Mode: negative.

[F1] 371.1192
71.0136 11 C3H3O2-
89.0242 21 C3H5O3-
101.0242 21 C4H5O3-
127.0400 15 C6H7O3-
145.0506 14 C6H9O4-
179.0561 16 C6H11O6-
202.0788 100
202.1010 10
221.0667 39 C8H13O7-
325.1138 14 C12H21O10-
Assignment: Composition C13H23O12-; not identified further. Estimated probability 0.98. Retention time: 148 s. Collision energy 25.

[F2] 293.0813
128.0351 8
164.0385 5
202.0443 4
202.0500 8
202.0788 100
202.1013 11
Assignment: Candidate ion formulas, none certain: C18H13O4-, score 0.74. The first would be C18H14O4 as [M-H]-. Retention time: 149 s. Collision energy 25.

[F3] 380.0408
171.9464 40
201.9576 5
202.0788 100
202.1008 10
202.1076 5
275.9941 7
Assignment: Candidate ion formulas, none certain: C11H16N3O8P2-, score 0.17. Retention time: 150 s. Collision energy 25.

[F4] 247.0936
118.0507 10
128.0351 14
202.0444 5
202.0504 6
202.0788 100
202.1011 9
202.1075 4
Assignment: Unknown. Retention time: 153 s. Collision energy 25.

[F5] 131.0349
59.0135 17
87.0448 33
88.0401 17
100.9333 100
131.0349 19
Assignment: Likely formula C5H8O4 ([M-H]-, ion C5H7O4-). Some main peaks are unassigned, so the spectrum may be mixed. Retention time: 154 s. Collision energy 25.

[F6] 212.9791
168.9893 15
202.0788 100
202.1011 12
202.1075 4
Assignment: Composition C4F7O2-; not identified further. Some main peaks are unassigned, so the spectrum may be mixed. Retention time: 165 s. Collision energy 25.

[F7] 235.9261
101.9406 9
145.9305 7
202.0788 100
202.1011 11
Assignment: Likely inorganic or metal-containing ion. Estimated probability 0.80. Retention time: 166 s. Collision energy 25.

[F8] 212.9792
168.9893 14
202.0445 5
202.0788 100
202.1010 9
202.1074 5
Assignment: Composition C4F7O2-; not identified further. Some main peaks are unassigned, so the spectrum may be mixed. Retention time: 173 s. Collision energy 25.

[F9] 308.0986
87.0085 100 C3H3O3-
88.0119 7
98.0609 11 C5H8NO-
170.0459 21 C7H8NO4-
202.0788 49
308.0988 6 C11H18NO9- precursor
Assignment: [M-H]- of C11H19NO9; a weak lead is Aceneuramic acid, CC(=O)NC(C(O)CC(=O)C(=O)O)C(O)C(O)C(O)CO or something close to it. Class: Organooxygen compounds. Estimated probability 0.57. Retention time: 174 s. Collision energy 25.
Candidates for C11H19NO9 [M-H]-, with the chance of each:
N-acetylneuraminate, CC(=O)NC1C(O)CC(O)(C(=O)O)OC1C(O)C(O)CO: 0.30
Aceneuramic acid, CC(=O)NC(C(O)CC(=O)C(=O)O)C(O)C(O)C(O)CO: 0.20
CC(=O)NC(O)(CC(=O)C(=O)O)CC(O)C(O)C(O)CO: 0.08
CC(=O)NC1C(O)CC2(OC1C(O)C(O)CO)OC2(O)O: 0.07
CN(C=O)C1C(O)CC(O)(C(=O)O)OC1C(O)C(O)CO: 0.04
none of these: 0.31

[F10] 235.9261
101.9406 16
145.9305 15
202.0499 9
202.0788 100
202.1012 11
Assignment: Likely inorganic or metal-containing ion. Estimated probability 0.80. Retention time: 181 s. Collision energy 25.

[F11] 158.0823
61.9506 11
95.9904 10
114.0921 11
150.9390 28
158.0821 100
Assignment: Likely formula C7H13NO3 ([M-H]-, ion C7H12NO3-). Retention time: 183 s. Collision energy 25.

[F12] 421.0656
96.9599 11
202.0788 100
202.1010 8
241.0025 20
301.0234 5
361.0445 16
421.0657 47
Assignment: Ion formula probably C12H21O14S-. Some main peaks are unassigned, so the spectrum may be mixed. Retention time: 188 s. Collision energy 25.

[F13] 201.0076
96.9598 61 HO4S-
116.9637 6
117.8966 5
150.9352 8
150.9408 6
164.8360 39
166.8329 7
201.0075 100 C4H9O7S- precursor
Assignment: Ion formula probably C4H9O7S-. A better scan would help confirm this. Estimated probability 0.83. The spectrum may be mixed. Retention time: 189 s. Collision energy 25.

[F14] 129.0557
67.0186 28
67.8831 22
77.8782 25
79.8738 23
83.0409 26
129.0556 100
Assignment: Composition C6H9O3-; not identified further. Retention time: 196 s. Collision energy 25.

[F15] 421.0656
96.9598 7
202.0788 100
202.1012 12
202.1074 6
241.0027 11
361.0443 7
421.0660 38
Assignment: Ion formula probably C12H21O14S-. Some main peaks are unassigned, so the spectrum may be mixed. Retention time: 196 s. Collision energy 25.

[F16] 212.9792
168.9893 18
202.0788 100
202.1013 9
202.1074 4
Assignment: Composition C4F7O2-; not identified further. Some main peaks are unassigned, so the spectrum may be mixed. Retention time: 197 s. Collision energy 25.

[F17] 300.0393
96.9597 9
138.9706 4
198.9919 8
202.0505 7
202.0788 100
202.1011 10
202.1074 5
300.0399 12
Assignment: Likely formula C8H15NO9S ([M-H]-, ion C8H14NO9S-). Some main peaks are unassigned, so the spectrum may be mixed. Retention time: 198 s. Collision energy 25.

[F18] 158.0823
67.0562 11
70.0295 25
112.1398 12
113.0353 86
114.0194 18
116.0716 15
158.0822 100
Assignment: Ion formula probably C7H12NO3-. Retention time: 206 s. Collision energy 25.

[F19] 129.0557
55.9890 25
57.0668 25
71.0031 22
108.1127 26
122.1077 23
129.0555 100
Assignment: Likely formula C6H10O3 ([M-H]-, ion C6H9O3-). Retention time: 207 s. Collision energy 25.

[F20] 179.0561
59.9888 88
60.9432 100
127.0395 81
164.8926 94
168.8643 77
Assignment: Ion formula probably C6H11O6-. Some main peaks are unassigned, so the spectrum may be mixed. Retention time: 207 s. Collision energy 25.

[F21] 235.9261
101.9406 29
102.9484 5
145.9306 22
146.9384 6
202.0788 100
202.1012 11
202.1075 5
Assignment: Likely inorganic or metal-containing ion. Estimated probability 0.80. Retention time: 222 s. Collision energy 25.

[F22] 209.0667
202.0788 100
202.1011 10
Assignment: Composition C7H13O7-; not identified further. Some main peaks are unassigned, so the spectrum may be mixed. Retention time: 226 s. Collision energy 25.

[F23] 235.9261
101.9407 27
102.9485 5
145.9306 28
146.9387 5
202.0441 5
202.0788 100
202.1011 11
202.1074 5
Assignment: Likely inorganic or metal-containing ion. Estimated probability 0.80. Retention time: 240 s. Collision energy 25.

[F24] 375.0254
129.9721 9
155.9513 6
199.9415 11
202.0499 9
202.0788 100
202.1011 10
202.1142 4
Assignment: Probably not a sample metabolite as such: copper adduct ion, CuC13H16N2O7-. Estimated probability 0.50. Retention time: 252 s. Collision energy 25.

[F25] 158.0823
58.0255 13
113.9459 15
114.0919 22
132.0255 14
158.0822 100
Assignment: Likely formula C7H13NO3 ([M-H]-, ion C7H12NO3-). Retention time: 255 s. Collision energy 25.

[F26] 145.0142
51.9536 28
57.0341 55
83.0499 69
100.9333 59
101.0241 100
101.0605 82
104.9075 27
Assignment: Ion formula probably C5H5O5-. The call may need more than this one scan. The spectrum may be mixed. Retention time: 263 s. Collision energy 25.

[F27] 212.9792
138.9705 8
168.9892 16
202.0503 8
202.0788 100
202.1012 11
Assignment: Composition C4F7O2-; not identified further. Some main peaks are unassigned, so the spectrum may be mixed. Retention time: 263 s. Collision energy 25.

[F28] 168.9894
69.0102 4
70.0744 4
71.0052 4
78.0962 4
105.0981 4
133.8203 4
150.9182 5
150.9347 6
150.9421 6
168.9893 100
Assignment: Likely inorganic or metal-containing ion. A better scan would help confirm this. Estimated probability 0.78. Retention time: 264 s. Collision energy 25.

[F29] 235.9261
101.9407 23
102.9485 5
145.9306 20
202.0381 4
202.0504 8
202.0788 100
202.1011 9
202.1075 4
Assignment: Likely inorganic or metal-containing ion. Estimated probability 0.80. Retention time: 265 s. Collision energy 25.

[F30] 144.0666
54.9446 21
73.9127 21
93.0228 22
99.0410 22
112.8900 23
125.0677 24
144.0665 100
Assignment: Ion formula probably C6H10NO3-. Retention time: 265 s. Collision energy 25.

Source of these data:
Source: Homo sapiens
MS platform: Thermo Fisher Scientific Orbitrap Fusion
Extract: methanol
Clinical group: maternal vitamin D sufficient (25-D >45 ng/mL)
Material: infant stool
This injection: vitamin d status: High; sample source: Infant Stool MS Ionization; chromatography: Reversed phase; Phenomenex Luna C18 (100 mm x 1 mm, 3-micron, 100 angstrom Pore)
Title: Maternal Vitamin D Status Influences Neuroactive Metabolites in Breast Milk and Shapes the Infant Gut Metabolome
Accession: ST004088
